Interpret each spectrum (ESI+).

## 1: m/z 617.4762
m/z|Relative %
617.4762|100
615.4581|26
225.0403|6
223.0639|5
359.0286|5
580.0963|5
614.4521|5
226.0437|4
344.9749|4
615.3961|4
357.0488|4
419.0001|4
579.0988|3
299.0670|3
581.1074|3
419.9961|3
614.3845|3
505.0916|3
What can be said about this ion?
Best ion formula, uncertain: C36H66NaO6+. A better scan would help confirm this. RT = 11.0 min

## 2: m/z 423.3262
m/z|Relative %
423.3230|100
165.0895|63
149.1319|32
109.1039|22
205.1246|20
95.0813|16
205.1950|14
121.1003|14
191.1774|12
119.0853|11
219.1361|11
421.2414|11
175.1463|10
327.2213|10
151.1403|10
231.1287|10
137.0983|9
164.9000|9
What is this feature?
Best ion formula, uncertain: C29H43O2+. A better scan would help confirm this. RT = 11.1 min

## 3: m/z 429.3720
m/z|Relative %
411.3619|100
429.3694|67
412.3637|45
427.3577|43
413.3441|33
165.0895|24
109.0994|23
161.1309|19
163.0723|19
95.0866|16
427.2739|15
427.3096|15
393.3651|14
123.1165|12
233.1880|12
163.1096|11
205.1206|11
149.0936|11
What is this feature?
Best ion formula, uncertain: C29H49O2+. RT = 11.0 min

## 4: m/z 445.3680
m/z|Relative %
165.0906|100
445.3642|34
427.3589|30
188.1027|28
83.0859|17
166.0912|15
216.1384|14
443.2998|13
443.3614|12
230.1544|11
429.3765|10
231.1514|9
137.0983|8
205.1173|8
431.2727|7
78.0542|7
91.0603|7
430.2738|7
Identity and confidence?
Composition C29H49O3+; not identified further. A better scan would help confirm this. RT = 11.0 min

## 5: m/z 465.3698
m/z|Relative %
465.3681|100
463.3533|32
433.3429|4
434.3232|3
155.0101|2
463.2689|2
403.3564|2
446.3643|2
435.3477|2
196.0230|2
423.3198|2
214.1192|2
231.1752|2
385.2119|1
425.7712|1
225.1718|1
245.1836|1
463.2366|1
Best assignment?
Composition C30H50NaO2+; not identified further. Another ion of the same compound would help confirm this. RT = 11.2 min

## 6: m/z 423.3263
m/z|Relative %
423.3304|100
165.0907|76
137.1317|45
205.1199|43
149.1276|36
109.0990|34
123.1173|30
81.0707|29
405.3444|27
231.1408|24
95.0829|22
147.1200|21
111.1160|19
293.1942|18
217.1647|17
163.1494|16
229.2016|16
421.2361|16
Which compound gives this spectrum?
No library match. Formula: undetermined. Small ions: 149.1276 C6H17N2O2+, 137.1317 C10H17+, 111.1160 C8H15+. RT = 11.1 min

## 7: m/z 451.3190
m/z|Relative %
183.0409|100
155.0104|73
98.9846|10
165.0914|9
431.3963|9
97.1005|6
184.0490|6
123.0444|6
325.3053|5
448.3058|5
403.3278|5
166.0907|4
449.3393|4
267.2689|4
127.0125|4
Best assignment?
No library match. Ranked ion formulas (unconfirmed): C23H48O6P+ (50% of fragment height). Small ions: 123.0444 C7H7O2+, 97.1005 C7H13+. RT = 11.0 min

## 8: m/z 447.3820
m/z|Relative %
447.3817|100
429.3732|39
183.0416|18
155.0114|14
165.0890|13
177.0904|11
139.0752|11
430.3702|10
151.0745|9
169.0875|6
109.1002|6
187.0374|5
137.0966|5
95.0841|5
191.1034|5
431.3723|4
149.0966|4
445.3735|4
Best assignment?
C29H51O3+; most likely C29H50O3 as [M+H]+. No structure assigned. RT = 11.2 min

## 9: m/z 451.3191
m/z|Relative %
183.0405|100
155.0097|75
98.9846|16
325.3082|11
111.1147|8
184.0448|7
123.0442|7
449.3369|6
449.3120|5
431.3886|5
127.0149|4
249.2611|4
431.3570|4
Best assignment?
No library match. Ranked ion formulas (unconfirmed): C23H48O6P+ (51% of fragment height). Small ions: 123.0442 C7H7O2+. RT = 11.0 min

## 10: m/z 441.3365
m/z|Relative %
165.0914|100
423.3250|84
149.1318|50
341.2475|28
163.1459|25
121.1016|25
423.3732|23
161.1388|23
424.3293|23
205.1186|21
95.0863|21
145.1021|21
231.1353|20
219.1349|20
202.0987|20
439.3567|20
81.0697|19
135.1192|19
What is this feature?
C29H45O3+; most likely C29H44O3 as [M+H]+. No structure assigned. Some main peaks are unassigned, so the spectrum may be mixed. RT = 11.1 min

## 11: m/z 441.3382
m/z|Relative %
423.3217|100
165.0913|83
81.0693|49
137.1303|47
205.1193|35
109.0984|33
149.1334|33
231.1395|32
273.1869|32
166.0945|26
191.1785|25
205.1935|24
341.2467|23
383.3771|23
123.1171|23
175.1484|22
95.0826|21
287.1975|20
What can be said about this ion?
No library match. Formula: undetermined. Small ions: 123.1171 C9H15+, 81.0693 C6H9+. RT = 11.1 min

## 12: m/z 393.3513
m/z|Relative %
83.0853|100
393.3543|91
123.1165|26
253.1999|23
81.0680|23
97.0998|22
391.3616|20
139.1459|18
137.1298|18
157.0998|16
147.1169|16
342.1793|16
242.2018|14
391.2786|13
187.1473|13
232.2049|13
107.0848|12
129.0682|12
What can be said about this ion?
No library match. Ranked ion formulas (unconfirmed): C29H45+ (43% of fragment height). Small ions: 157.0998 C12H13+, 147.1169 C11H15+, 123.1165 C9H15+, 107.0848 C8H11+, 83.0853 C6H11+. RT = 11.1 min

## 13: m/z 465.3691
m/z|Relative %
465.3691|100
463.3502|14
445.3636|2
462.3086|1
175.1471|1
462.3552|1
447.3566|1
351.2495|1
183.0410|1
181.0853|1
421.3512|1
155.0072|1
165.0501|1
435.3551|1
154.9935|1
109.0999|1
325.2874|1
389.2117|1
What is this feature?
Composition C30H50NaO2+; not identified further. Another ion of the same compound would help confirm this. RT = 11.2 min

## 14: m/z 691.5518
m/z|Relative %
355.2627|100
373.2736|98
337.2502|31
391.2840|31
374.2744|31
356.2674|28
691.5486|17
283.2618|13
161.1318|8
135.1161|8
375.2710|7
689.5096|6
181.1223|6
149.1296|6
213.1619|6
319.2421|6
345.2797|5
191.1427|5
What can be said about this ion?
Best ion formula, uncertain: C42H75O7+. A better scan would help confirm this. Confidence 0.76. RT = 11.1 min.
Assigned peaks: 691.5486 = C42H75O7+ precursor | 391.2840 = C24H39O4+ | 375.2710 = C20H39O6+ | 373.2736 = C24H37O3+ | 355.2627 = C24H35O2+ | 337.2502 = C24H33O+ | 319.2421 = C24H31+ | 283.2618 = C18H35O2+ | 213.1619 = C16H21+ | 191.1427 = C13H19O+ | 181.1223 = C11H17O2+ | 161.1318 = C12H17+ | 135.1161 = C10H15+

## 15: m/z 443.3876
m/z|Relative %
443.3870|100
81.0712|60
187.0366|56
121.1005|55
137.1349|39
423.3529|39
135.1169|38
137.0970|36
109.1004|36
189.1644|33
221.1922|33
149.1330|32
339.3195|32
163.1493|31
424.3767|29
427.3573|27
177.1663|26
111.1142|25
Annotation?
Composition C30H51O2+; not identified further. RT = 11.2 min

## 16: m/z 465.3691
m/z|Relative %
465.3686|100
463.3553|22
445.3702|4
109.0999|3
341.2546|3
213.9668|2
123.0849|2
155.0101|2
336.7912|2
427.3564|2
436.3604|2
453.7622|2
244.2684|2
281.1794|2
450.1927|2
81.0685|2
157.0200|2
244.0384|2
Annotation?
Best ion formula, uncertain: C30H50NaO2+. A better scan would help confirm this. RT = 11.2 min

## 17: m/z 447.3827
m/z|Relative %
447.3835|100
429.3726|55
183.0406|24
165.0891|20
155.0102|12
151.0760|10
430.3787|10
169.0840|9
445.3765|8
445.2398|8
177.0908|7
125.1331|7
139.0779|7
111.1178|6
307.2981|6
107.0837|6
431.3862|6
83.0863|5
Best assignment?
Composition C29H51O3+; not identified further. RT = 11.1 min

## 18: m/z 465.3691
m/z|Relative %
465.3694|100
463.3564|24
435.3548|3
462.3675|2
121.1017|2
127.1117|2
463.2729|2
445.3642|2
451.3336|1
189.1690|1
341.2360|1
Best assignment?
Best ion formula, uncertain: C30H50NaO2+. A better scan would help confirm this. RT = 11.2 min

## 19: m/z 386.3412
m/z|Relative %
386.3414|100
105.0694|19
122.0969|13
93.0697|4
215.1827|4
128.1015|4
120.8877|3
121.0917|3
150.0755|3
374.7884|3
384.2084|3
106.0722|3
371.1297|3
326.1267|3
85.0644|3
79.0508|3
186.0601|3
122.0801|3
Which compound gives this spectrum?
Best ion formula, uncertain: C26H44NO+. RT = 11.0 min

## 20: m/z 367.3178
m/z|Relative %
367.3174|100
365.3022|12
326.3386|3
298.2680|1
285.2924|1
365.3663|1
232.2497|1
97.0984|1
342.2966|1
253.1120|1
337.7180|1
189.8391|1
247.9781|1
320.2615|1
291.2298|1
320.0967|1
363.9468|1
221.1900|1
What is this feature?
Best ion formula, uncertain: C21H44NaO3+. A better scan would help confirm this. RT = 11.0 min

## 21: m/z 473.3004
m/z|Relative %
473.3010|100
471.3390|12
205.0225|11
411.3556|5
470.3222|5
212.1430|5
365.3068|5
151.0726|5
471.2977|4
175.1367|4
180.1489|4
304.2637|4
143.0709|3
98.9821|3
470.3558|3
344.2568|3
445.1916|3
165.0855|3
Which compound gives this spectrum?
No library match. Formula: undetermined. Neutral losses: C5H7NO3 to 344.2568. RT = 11.1 min

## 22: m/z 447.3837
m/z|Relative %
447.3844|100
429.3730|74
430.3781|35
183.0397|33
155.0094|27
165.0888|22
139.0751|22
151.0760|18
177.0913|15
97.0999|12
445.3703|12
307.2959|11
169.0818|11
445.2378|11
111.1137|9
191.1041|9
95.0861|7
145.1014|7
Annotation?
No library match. Formula: undetermined. Neutral losses: H2O to 429.3730. Small ions: 145.1014 C11H13+. RT = 11.1 min

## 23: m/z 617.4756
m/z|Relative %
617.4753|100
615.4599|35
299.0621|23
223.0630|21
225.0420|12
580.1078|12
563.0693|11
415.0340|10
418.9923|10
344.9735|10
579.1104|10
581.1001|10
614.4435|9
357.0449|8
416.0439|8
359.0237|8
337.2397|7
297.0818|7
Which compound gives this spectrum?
Best ion formula, uncertain: C38H65O6+. RT = 11.0 min

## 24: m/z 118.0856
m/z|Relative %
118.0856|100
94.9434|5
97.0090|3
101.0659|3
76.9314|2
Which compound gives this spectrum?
Best ion formula, uncertain: C5H12NO2+. RT = 11.0 min

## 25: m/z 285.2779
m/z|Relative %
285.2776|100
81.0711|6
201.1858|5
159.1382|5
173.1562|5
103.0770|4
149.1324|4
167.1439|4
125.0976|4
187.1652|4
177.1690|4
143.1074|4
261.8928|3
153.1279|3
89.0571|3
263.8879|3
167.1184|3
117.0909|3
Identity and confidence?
Best ion formula, uncertain: C18H37O2+. RT = 11.0 min

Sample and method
Organism: Mus musculus
Acquired on: maXis
This injection: treatment: saline, Streptococcus; material: feces
Dataset: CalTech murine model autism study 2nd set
